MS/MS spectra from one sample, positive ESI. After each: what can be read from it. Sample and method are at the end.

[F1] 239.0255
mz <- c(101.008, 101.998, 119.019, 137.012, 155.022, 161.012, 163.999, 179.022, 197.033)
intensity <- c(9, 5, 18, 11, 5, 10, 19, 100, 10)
Reads as metal adduct ion. It comes off at 1.2 min.

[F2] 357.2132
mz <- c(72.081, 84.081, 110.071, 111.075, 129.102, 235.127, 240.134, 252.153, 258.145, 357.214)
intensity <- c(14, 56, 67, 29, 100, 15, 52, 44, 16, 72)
assignment <- c("C4H10N+", "C5H10N+", "C5H8N3+", NA, "C6H13N2O+", NA, "C11H18N3O3+", NA, "C11H20N3O4+", "C16H29N4O5+ precursor")
Best ion formula, uncertain: C16H29N4O5+. It comes off at 1.4 min.

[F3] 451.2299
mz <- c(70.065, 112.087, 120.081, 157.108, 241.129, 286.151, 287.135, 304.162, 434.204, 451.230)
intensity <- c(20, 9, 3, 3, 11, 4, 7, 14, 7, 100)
assignment <- c("C4H8N+", "C5H10N3+", "C8H10N+", "C6H13N4O+", "C10H17N4O3+", "C11H20N5O4+", "C11H19N4O5+", "C11H22N5O5+", "C20H28N5O6+", "C20H31N6O6+ precursor")
Tentatively Arg-Phe-Glu, NC(N)=NCCCC(N)C(=O)NC(Cc1ccccc1)C(=O)NC(CCC(=O)O)C(=O)O or a related isomer (C20H30N6O6, [M+H]+). It comes off at 2.0 min.

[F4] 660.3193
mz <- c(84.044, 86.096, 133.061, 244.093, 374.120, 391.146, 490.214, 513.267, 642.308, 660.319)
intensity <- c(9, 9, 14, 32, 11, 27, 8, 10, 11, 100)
assignment <- c("C4H6NO+", "C5H12N+", "C4H9N2O3+", "C9H14N3O5+", "C14H20N3O9+", "C14H23N4O9+", "C19H32N5O10+", NA, "C27H44N7O11+", "C27H46N7O12+ precursor")
Likely formula C27H45N7O12 ([M+H]+, ion C27H46N7O12+). It comes off at 3.0 min.

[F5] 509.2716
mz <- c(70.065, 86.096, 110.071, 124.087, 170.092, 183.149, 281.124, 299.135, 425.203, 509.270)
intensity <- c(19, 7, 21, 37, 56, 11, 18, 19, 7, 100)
assignment <- c("C4H8N+", "C5H12N+", "C5H8N3+", "C6H10N3+", "C7H12N3O2+", "C10H19N2O+", "C12H17N4O4+", "C12H19N4O5+", "C19H29N4O7+", "C23H37N6O7+ precursor")
Likely formula C23H36N6O7 ([M+H]+, ion C23H37N6O7+). Likely class: Polypeptides. It comes off at 3.1 min.
Ranked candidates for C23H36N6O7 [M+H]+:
16% CCC(C)C(NC(=O)C1CCCN1)C(=O)NC(CCC(=O)O)C(=O)NC(Cc1cn(C)cn1)C(=O)O (in silico)
5% CC(C)CC(NC(=O)C1CCCN1)C(=O)NC(CCC(=O)O)C(=O)NC(Cc1cn(C)cn1)C(=O)O (in silico)
79% none of these

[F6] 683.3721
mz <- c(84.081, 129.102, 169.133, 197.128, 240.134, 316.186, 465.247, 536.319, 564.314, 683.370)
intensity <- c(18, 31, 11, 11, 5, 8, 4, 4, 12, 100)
assignment <- c("C5H10N+", "C6H13N2O+", "C9H17N2O+", "C10H17N2O2+", "C11H18N3O3+", "C14H26N3O5+", NA, NA, "C26H42N7O7+", "C30H51N8O10+ precursor")
Likely formula C30H50N8O10 ([M+H]+, ion C30H51N8O10+). Likely class: Carboxylic acids and derivatives. It comes off at 3.4 min.
Ranked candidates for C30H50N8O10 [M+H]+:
15% CC(C)C(NC(=O)C1CCCN1C(=O)C(CCCCN)NC(=O)C(CCC(N)=O)NC(=O)C1CCC(=O)N1)C(=O)NC(C(=O)O)C(C)O (in silico)
85% none of these

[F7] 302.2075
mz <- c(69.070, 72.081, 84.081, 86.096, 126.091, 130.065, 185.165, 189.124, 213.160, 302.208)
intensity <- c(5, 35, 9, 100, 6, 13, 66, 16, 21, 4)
assignment <- c("C5H9+", "C4H10N+", "C5H10N+", "C5H12N+", "C7H12NO+", "C9H8N+", "C10H21N2O+", "C8H17N2O3+", "C11H21N2O2+", "C14H28N3O4+ precursor")
Tentatively Ile-Val-Ala, CCC(C)C(N)C(=O)NC(C(=O)NC(C)C(=O)O)C(C)C or a related isomer (C14H27N3O4, [M+H]+). Likely class: Polypeptides. It comes off at 3.8 min.
Ranked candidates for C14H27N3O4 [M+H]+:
24% Ile-Val-Ala, CCC(C)C(N)C(=O)NC(C(=O)NC(C)C(=O)O)C(C)C
4% Val-Ile-Ala, CCC(C)C(NC(=O)C(N)C(C)C)C(=O)NC(C)C(=O)O
3% Leu-Val-Ala, CC(C)CC(N)C(=O)NC(C(=O)NC(C)C(=O)O)C(C)C
69% none of these

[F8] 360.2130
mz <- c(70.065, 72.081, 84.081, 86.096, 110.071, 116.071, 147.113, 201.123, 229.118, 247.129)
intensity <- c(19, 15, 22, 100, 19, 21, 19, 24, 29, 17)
assignment <- c("C4H8N+", "C4H10N+", "C5H10N+", "C5H12N+", "C5H8N3+", "C5H10NO2+", "C6H15N2O2+", "C9H17N2O3+", "C10H17N2O4+", "C10H19N2O5+")
Best ion formula, uncertain: C16H30N3O6+. The call may need more than this one scan. It comes off at 3.9 min.

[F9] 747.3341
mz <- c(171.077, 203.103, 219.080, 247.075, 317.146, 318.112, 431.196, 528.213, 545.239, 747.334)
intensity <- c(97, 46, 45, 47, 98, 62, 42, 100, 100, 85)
assignment <- c("C7H11N2O3+", NA, NA, NA, NA, NA, NA, "C22H34N5O8S+", NA, "C30H51N8O12S+ precursor")
Likely formula C30H50N8O12S ([M+H]+, ion C30H51N8O12S+). It comes off at 4.5 min.

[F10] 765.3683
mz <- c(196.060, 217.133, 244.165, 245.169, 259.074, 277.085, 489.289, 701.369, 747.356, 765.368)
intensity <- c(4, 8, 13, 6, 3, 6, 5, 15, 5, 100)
Likely formula C35H53N7O10S ([M+H]+, ion C35H54N7O10S+). What was isolated is the M+1 isotope of that ion. It comes off at 4.5 min.

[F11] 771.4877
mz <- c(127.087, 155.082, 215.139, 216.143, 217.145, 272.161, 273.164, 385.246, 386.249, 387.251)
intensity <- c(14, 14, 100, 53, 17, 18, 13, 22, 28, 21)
Best ion formula, uncertain: C36H65N8O10+. What was isolated is the M+2 isotope of that ion. It comes off at 4.9 min.

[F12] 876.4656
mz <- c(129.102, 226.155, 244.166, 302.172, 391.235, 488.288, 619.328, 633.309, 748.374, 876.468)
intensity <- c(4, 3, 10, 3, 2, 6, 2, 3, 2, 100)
Fragments with one fitting formula: 129.102 C6H13N2O+. It comes off at 5.3 min.

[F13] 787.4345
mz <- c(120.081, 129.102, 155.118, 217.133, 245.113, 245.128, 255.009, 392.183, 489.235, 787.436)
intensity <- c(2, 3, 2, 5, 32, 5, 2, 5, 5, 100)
Fragments with one fitting formula: 155.118 C8H15N2O+, 129.102 C6H13N2O+, 120.081 C8H10N+. It comes off at 5.6 min.

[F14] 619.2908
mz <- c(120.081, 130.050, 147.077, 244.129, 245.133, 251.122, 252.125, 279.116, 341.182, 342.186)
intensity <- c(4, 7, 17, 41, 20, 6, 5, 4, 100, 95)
assignment <- c("C8H10N+", "C5H8NO3+", "C5H11N2O3+", "C10H18N3O4+", NA, "C13H19N2OS+", NA, NA, "C15H25N4O5+", "C24H24NO+")
Likely formula C29H42N6O7S ([M+H]+, ion C29H43N6O7S+). Likely class: Polypeptides. It comes off at 5.8 min.
Ranked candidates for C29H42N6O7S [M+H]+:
22% CSCCC(N)C(=O)NC(Cc1ccccc1)C(=O)N1CCCC1C(=O)N1CCCC1C(=O)NC(CCC(N)=O)C(=O)O (in silico)
78% none of these

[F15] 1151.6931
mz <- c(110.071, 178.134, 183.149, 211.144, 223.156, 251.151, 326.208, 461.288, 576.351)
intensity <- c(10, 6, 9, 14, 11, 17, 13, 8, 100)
Composition C56H91N14O12+; not identified further. Much of the strong signal is not assigned to this ion. It comes off at 6.0 min.

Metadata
Species: Bifidobacterium longum
Acquired on: Orbitrap Fusion Lumos
Preparation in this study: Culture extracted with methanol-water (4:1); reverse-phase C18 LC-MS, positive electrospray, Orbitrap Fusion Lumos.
Treatment: GR-7 (bile salt hydrolase inhibitor) with cholic acid and deoxycholic acid
Material: culture
Time: 8 hours
Method: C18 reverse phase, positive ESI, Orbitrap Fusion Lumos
Extract: methanol-water (4:1)
Study: Bile salt hydrolase Inhibitor (GR-7) and Cholic acid (CA)/Deoxycholic Acid (DCA) treated Bifidobacterium Samples
Repository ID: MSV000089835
